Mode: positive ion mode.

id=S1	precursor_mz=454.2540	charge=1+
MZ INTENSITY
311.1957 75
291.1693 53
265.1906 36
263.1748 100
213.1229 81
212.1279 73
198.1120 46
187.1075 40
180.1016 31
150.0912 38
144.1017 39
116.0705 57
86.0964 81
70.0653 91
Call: Small ions: 150.0912 C9H12NO+, 144.1017 C7H14NO2+, 116.0705 C5H10NO2+, 86.0964 C5H12N+, 70.0653 C4H8N+. Commonly read as 86.0964 (leucine or isoleucine immonium), 70.0653 (proline immonium), though other structures fit. Tentative formulas, best first: C22H36N3O7+, score 0.37. Eluted at 1.9 min.

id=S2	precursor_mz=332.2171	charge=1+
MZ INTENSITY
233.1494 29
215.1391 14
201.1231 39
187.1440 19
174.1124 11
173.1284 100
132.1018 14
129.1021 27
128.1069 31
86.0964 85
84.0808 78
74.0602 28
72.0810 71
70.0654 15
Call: Likely formula C15H29N3O5 ([M+H]+, ion C15H30N3O5+). Confidence 0.95. Eluted at 2.2 min.
Candidates for C15H29N3O5 [M+H]+, with the chance of each: Thr-Val-Leu, CC(C)CC(NC(=O)C(NC(=O)C(N)C(C)O)C(C)C)C(=O)O: 20%; Thr-Val-Ile, CCC(C)C(NC(=O)C(NC(=O)C(N)C(C)O)C(C)C)C(=O)O: 14%; something else: 66%

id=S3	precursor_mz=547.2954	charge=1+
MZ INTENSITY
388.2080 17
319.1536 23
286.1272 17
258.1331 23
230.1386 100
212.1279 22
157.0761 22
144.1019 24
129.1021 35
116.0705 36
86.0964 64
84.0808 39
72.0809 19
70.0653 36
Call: Small ions: 157.0761 C10H9N2+, 144.1019 C7H14NO2+, 129.1021 C6H13N2O+, 116.0705 C5H10NO2+, 86.0964 C5H12N+, 84.0808 C5H10N+, 72.0809 C4H10N+, 70.0653 C4H8N+. Commonly read as 86.0964 (leucine or isoleucine immonium), 84.0808 (lysine or pipecolate immonium), 70.0653 (proline immonium), though other structures fit. Eluted at 2.2 min.

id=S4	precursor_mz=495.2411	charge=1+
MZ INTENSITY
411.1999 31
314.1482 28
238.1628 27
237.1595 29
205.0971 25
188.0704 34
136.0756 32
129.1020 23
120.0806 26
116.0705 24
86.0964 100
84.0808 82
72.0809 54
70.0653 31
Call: Tentative composition C23H35N4O8+. A better scan would help confirm this. Confidence 0.66. Eluted at 2.1 min.

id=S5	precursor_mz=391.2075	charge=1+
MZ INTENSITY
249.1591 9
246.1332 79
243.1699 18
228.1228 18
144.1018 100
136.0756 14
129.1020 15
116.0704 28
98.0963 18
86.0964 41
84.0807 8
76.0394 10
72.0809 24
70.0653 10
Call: Small ions: 144.1018 C7H14NO2+, 136.0756 C8H10NO+, 116.0704 C5H10NO2+, 98.0963 C6H12N+, 86.0964 C5H12N+, 76.0394 C2H6NO2+, 72.0809 C4H10N+, 70.0653 C4H8N+. Commonly read as 86.0964 (leucine or isoleucine immonium), though other structures fit. Tentative formulas, best first: C17H31N2O8+, score 0.62. Top candidate: [M+H]+ of C17H30N2O8. Eluted at 1.9 min.

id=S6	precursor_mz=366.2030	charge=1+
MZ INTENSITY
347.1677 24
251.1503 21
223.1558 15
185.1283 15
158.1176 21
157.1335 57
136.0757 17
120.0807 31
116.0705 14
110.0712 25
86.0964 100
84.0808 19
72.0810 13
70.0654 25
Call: [M+H]+ of C18H27N3O5; a weak lead is Ala-Ile-Tyr, CCC(C)C(NC(=O)C(C)N)C(=O)NC(Cc1ccc(O)cc1)C(=O)O or something close to it. Class: Polypeptides. Confidence 0.52. Eluted at 1.8 min.
Candidates for C18H27N3O5 [M+H]+, with the chance of each: Ile-Ala-Tyr, CCC(C)C(N)C(=O)NC(C)C(=O)NC(Cc1ccc(O)cc1)C(=O)O: 17%; Ala-Ile-Tyr, CCC(C)C(NC(=O)C(C)N)C(=O)NC(Cc1ccc(O)cc1)C(=O)O: 10%; Leu-Ala-Tyr, CC(C)CC(N)C(=O)NC(C)C(=O)NC(Cc1ccc(O)cc1)C(=O)O: 6%; something else: 67%

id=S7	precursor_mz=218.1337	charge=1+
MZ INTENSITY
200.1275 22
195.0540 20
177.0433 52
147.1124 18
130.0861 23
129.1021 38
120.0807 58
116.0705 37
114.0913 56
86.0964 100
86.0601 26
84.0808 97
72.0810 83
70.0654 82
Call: Small ions: 129.1021 C6H13N2O+, 114.0913 C6H12NO+, 86.0964 C5H12N+, 86.0601 C4H8NO+, 84.0808 C5H10N+, 72.0810 C4H10N+, 70.0654 C4H8N+. Commonly read as 86.0964 (leucine or isoleucine immonium), 84.0808 (lysine or pipecolate immonium), 70.0654 (proline immonium), though other structures fit. Eluted at 2.2 min.

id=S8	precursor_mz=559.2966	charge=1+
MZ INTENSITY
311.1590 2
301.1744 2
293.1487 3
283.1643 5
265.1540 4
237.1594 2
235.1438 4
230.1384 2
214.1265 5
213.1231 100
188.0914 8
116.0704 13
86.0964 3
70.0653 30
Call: Tentative composition C25H43N4O10+. This ion alone may not settle the call. Confidence 0.69. Eluted at 2.0 min.

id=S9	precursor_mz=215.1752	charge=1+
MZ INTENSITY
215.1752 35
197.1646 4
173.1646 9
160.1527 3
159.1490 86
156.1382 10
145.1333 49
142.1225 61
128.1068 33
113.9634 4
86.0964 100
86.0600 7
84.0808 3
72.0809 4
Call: Likely N-[5-(propanoylamino)pentyl]propanamide, CCC(=O)NCCCCCNC(=O)CC (C11H22N2O2, [M+H]+). Confidence 0.73. Eluted at 1.9 min.
Candidates for C11H22N2O2 [M+H]+, with the chance of each: N-[5-(propanoylamino)pentyl]propanamide, CCC(=O)NCCCCCNC(=O)CC: 73%; something else: 27%

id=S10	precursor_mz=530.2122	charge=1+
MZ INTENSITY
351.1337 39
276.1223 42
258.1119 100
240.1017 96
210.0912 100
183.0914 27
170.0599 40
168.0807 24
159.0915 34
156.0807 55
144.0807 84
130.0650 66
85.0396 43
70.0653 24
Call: Likely formula C26H31N3O9 ([M+H]+, ion C26H32N3O9+). Confidence 0.82. Eluted at 2.2 min.
Candidates for C26H31N3O9 [M+H]+, with the chance of each: NC(Cc1cn(C2OC(CO)C(O)C(O)C2O)c2ccccc12)C(=O)NC(Cc1ccc(O)cc1)C(=O)O (in silico): 6%; NC(Cc1c(C2OC(CO)C(O)C(O)C2O)[nH]c2ccccc12)C(=O)NC(Cc1ccc(O)cc1)C(=O)O (in silico): 5%; something else: 89%

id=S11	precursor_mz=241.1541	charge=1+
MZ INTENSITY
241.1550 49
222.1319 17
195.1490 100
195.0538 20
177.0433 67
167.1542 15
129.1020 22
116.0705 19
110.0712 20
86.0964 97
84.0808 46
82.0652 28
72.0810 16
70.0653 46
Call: Precursor loses CH2O2 to 195.1490, C2H2O3 to 167.1542. Tentative composition C12H21N2O3+. Confidence 0.89. Eluted at 2.1 min.

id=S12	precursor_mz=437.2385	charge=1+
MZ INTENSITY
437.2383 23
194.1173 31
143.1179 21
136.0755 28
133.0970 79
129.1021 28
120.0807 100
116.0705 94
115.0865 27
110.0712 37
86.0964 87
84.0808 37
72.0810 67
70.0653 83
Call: Small ions: 133.0970 C5H13N2O2+, 120.0807 C8H10N+, 116.0705 C5H10NO2+, 110.0712 C5H8N3+, 86.0964 C5H12N+, 84.0808 C5H10N+, 72.0810 C4H10N+, 70.0653 C4H8N+. Commonly read as 120.0807 (phenylalanine immonium), 110.0712 (histidine immonium), 86.0964 (leucine or isoleucine immonium), though other structures fit. Tentative formulas, best first: C21H33N4O6+, score 0.23. Eluted at 2.1 min.

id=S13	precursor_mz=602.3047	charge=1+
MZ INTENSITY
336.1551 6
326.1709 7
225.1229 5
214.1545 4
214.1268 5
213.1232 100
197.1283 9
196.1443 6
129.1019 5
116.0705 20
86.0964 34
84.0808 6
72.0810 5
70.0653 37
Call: Small ions: 116.0705 C5H10NO2+, 86.0964 C5H12N+, 84.0808 C5H10N+, 72.0810 C4H10N+, 70.0653 C4H8N+. Commonly read as 86.0964 (leucine or isoleucine immonium), 70.0653 (proline immonium), though other structures fit. Eluted at 2.0 min.

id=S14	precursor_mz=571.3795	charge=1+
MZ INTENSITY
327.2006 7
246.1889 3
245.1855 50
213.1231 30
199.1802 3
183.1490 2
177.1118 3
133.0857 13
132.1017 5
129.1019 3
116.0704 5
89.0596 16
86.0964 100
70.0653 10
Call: Small ions: 133.0857 C6H13O3+, 116.0704 C5H10NO2+, 89.0596 C4H9O2+, 86.0964 C5H12N+, 70.0653 C4H8N+. Commonly read as 89.0596 (polyethylene glycol unit), 86.0964 (leucine or isoleucine immonium), though other structures fit. Eluted at 2.0 min.

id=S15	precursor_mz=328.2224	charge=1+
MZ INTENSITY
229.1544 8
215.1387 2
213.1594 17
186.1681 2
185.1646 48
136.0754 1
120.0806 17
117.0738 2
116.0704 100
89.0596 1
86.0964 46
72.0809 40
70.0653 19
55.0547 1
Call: [M+H]+ of C16H29N3O4; a weak lead is Leu-Val-Pro, CC(C)CC(N)C(=O)NC(C(=O)N1CCCC1C(=O)O)C(C)C or something close to it. Class: Carboxylic acids and derivatives. Confidence 0.52. Eluted at 1.9 min.
Candidates for C16H29N3O4 [M+H]+, with the chance of each: Ile-Val-Pro, CCC(C)C(N)C(=O)NC(C(=O)N1CCCC1C(=O)O)C(C)C: 10%; Val-Ile-Pro, CCC(C)C(NC(=O)C(N)C(C)C)C(=O)N1CCCC1C(=O)O: 8%; Leu-Val-Pro, CC(C)CC(N)C(=O)NC(C(=O)N1CCCC1C(=O)O)C(C)C: 6%; Val-Leu-Pro, CC(C)CC(NC(=O)C(N)C(C)C)C(=O)N1CCCC1C(=O)O: 4%; something else: 72%

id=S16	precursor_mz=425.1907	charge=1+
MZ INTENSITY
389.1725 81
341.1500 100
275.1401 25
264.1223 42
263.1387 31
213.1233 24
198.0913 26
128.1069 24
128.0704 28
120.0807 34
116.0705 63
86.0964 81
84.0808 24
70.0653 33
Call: Precursor loses C6H10O5 to 263.1387. Likely formula C20H28N2O8 ([M+H]+, ion C20H29N2O8+). Class: Carboxylic acids and derivatives. Confidence 0.87. Eluted at 1.9 min.
Candidates for C20H28N2O8 [M+H]+, with the chance of each: O=C(CNC(Cc1ccccc1)C(=O)N1CCCC1C(=O)O)C(O)C(O)C(O)CO (in silico): 12%; O=C(O)C1CCCN1C(=O)C(Cc1ccccc1)NCC1(O)OC(CO)C(O)C1O (in silico): 4%; something else: 84%

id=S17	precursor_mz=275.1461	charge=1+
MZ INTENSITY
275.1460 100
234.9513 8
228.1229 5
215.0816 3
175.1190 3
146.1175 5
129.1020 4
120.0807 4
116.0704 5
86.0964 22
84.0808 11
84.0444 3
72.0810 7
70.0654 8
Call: Small ions: 146.1175 C7H16NO2+, 120.0807 C8H10N+, 116.0704 C5H10NO2+, 86.0964 C5H12N+, 84.0808 C5H10N+, 84.0444 C4H6NO+, 72.0810 C4H10N+, 70.0654 C4H8N+. Commonly read as 120.0807 (phenylalanine immonium), 86.0964 (leucine or isoleucine immonium), 84.0808 (lysine or pipecolate immonium), though other structures fit. Eluted at 1.9 min.

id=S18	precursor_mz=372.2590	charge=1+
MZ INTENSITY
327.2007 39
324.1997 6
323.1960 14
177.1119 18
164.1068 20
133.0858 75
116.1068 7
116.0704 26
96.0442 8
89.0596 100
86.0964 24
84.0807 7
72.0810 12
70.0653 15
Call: Precursor loses C2H7N to 327.2007. Tentative composition C16H38NO8+. Confidence 0.87. Eluted at 2.0 min.

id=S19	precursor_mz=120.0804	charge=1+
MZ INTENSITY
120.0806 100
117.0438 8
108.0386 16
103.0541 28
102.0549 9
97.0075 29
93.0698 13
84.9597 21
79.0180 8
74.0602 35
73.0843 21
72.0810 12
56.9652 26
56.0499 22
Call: Precursor loses NH3 to 103.0541, HCN to 93.0698. Tentative composition C8H10N+. Eluted at 1.9 min.

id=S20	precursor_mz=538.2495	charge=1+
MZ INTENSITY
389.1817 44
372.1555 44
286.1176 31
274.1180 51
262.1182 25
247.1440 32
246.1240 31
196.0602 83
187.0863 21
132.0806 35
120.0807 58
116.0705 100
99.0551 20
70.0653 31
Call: Small ions: 132.0806 C9H10N+, 120.0807 C8H10N+, 116.0705 C5H10NO2+, 99.0551 C4H7N2O+, 70.0653 C4H8N+. Commonly read as 120.0807 (phenylalanine immonium), 70.0653 (proline immonium), though other structures fit. Eluted at 1.8 min.

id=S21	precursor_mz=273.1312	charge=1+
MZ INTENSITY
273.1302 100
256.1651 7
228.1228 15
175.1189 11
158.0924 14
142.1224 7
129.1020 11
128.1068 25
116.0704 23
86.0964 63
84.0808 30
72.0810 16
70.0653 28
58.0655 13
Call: Reads as inorganic or metal-containing ion. A better scan would help confirm this. Confidence 0.74. Eluted at 2.0 min.

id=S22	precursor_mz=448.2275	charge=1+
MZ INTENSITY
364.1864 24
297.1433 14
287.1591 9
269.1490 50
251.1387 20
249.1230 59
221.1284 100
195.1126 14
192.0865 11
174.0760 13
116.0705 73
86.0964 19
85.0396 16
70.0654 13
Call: Likely formula C19H33N3O9 ([M+H]+, ion C19H34N3O9+). Confidence 0.79. Eluted at 1.9 min.
Candidates for C19H33N3O9 [M+H]+, with the chance of each: CC(C)CC(NC(=O)CNCC(=O)C(O)C(O)C(O)CO)C(=O)N1CCCC1C(=O)O (in silico): 12%; CCC(C)C(NC(=O)CNCC(=O)C(O)C(O)C(O)CO)C(=O)N1CCCC1C(=O)O (in silico): 5%; something else: 83%

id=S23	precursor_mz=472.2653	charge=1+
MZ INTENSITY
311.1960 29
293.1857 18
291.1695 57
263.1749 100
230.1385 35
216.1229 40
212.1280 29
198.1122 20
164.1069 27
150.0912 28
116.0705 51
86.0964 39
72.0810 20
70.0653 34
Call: Tentative composition C22H38N3O8+. This ion alone may not settle the call. Confidence 0.58. Eluted at 1.9 min.

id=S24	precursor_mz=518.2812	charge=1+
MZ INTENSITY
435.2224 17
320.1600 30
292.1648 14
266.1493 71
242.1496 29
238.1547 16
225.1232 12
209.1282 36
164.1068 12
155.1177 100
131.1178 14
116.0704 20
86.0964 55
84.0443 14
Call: Tentative composition C22H40N5O9+. The call may need more than this one scan. Confidence 0.71. Eluted at 2.0 min.

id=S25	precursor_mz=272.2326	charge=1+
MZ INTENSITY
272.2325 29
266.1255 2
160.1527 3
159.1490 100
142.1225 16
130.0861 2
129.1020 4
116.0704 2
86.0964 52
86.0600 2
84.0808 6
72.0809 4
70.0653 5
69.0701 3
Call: Likely formula C14H29N3O2 ([M+H]+, ion C14H30N3O2+). Class: Carboxylic acids and derivatives. Confidence 0.84. Eluted at 2.2 min.

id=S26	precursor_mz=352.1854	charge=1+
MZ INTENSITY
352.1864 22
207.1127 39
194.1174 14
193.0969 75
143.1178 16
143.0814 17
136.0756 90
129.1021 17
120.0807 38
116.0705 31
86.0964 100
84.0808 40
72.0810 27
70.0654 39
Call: [M+H]+ of C17H25N3O5; a weak lead is Gly-Tyr-Ile, CCC(C)C(NC(=O)C(Cc1ccc(O)cc1)NC(=O)CN)C(=O)O or something close to it. Confidence 0.52. Eluted at 2.2 min.
Candidates for C17H25N3O5 [M+H]+, with the chance of each: Gly-Tyr-Ile, CCC(C)C(NC(=O)C(Cc1ccc(O)cc1)NC(=O)CN)C(=O)O: 8%; Gly-Tyr-Leu, CC(C)CC(NC(=O)C(Cc1ccc(O)cc1)NC(=O)CN)C(=O)O: 5%; Gly-Leu-Tyr, CC(C)CC(NC(=O)CN)C(=O)NC(Cc1ccc(O)cc1)C(=O)O: 4%; something else: 83%

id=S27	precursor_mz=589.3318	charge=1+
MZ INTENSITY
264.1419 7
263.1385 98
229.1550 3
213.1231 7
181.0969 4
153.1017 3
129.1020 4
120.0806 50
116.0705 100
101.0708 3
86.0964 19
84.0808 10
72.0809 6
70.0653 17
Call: Small ions: 120.0806 C8H10N+, 116.0705 C5H10NO2+, 86.0964 C5H12N+, 84.0808 C5H10N+, 72.0809 C4H10N+, 70.0653 C4H8N+. Commonly read as 120.0806 (phenylalanine immonium), 86.0964 (leucine or isoleucine immonium), 70.0653 (proline immonium), though other structures fit. Eluted at 2.0 min.

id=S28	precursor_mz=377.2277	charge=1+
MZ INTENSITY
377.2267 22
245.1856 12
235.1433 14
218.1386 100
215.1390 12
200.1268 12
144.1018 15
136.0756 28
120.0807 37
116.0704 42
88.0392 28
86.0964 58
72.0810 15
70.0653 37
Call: Precursor loses C5H8O4 to 245.1856. Likely formula C17H32N2O7 ([M+H]+, ion C17H33N2O7+). A better scan would help confirm this. Confidence 0.91. Eluted at 1.9 min.

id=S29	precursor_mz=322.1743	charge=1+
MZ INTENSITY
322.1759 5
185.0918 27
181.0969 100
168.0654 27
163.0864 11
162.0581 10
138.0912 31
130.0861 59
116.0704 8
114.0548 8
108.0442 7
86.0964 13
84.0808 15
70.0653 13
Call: Tentative composition C14H25N3NaO4+. This ion alone may not settle the call. Confidence 0.74. Eluted at 1.9 min.

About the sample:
Sample origin: Homo sapiens
Mass spectrometer: Q Exactive
Study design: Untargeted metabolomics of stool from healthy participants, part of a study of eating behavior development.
Extract: ethanol-water (9:1)
Clinical group: healthy
Material: stool
Method: C18 RP-UHPLC, Q Exactive, positive mode
Data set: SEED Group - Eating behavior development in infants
Tags: Metabolomics
